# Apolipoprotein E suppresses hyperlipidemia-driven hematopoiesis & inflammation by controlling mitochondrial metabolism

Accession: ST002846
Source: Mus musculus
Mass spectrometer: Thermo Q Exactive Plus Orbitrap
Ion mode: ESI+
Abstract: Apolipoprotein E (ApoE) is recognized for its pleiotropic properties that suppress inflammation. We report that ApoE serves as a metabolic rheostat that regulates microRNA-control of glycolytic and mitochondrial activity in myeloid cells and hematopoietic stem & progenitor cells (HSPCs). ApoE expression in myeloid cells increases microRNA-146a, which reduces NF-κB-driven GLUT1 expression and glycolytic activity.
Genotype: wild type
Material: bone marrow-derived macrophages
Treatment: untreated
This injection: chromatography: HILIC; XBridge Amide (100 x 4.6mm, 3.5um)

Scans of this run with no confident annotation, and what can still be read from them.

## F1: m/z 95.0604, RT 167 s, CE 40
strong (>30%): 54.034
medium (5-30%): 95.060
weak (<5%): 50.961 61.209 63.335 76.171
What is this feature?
The ion is C5H7N2+. Confidence 1.00.
Peaks:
  95.060 C5H7N2+ (precursor)
  54.034 C3H4N+ (C2H3N lost)

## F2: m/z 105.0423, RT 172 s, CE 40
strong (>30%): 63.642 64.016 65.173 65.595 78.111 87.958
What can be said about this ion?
Best ion formula, uncertain: C4H6N2Na+. Much of the strong signal is not assigned to this ion.

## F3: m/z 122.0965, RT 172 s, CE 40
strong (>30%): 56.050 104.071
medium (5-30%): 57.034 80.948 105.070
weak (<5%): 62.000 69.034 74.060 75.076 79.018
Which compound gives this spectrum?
The ion is C8H12N+. The spectrum may be mixed.

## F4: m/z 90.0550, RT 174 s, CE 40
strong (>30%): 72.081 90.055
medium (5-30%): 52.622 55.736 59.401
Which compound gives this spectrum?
The ion is C3H8NO2+. A better scan would help confirm this. Much of the strong signal is not assigned to this ion.

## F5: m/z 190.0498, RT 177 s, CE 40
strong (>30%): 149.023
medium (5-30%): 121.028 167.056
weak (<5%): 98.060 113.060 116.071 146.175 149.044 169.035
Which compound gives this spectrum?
Best ion formula, uncertain: C10H8NO3+. Confidence 0.66.
Peaks:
  149.023 C8H5O3+ (C2H3N lost)
  121.028 C7H5O2+ (C3H3NO lost)

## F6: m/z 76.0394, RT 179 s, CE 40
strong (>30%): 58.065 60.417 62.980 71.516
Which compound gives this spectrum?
Best ion formula, uncertain: C2H6NO2+. A better scan would help confirm this. Much of the strong signal is not assigned to this ion.

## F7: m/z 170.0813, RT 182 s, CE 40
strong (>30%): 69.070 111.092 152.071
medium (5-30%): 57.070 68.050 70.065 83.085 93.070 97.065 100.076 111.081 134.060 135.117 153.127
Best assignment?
C8H12NO3+; most likely C8H11NO3 as [M+H]+. No structure assigned. Confidence 0.86.
Peaks:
  152.071 C8H10NO2+ (H2O lost)
  134.060 C8H8NO+ (2 H2O lost)
  111.081 C7H11O+ (CHNO2 lost)
  100.076 C5H10NO+ (C3H2O2 lost)
  97.065 C6H9O+ (C2H3NO2 lost)
  93.070 C7H9+ (CH3NO3 lost)
  83.085 C6H11+ (C2HNO3 lost)
  70.065 C4H8N+
  69.070 C5H9+
  68.050 C4H6N+
  57.070 C4H9+

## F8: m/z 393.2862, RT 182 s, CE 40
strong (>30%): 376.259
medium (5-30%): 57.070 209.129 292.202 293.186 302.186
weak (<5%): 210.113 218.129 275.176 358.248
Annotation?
[M+NH4]+ of C21H33N3O3; best candidate, uncertain: CC(C)(C)C(=O)Nc1cc(NC(=O)C(C)(C)C)cc(NC(=O)C(C)(C)C)c1. Likely class: Benzene and substituted derivatives. Confidence 0.65.
Candidates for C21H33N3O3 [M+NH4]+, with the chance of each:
  CC(C)(C)C(=O)Nc1cc(NC(=O)C(C)(C)C)cc(NC(=O)C(C)(C)C)c1 0.65
  N-[3,5-bis(2-methylbutanoylamino)phenyl]-2-methylbutanamide, CCC(C)C(=O)Nc1cc(NC(=O)C(C)CC)cc(NC(=O)C(C)CC)c1 0.05
  not listed 0.30
Peaks:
  376.259 C21H34N3O3+ (NH3 lost)
  293.186 C16H25N2O3+
  292.202 C16H26N3O2+
  209.129 C11H17N2O2+
  57.070 C4H9+
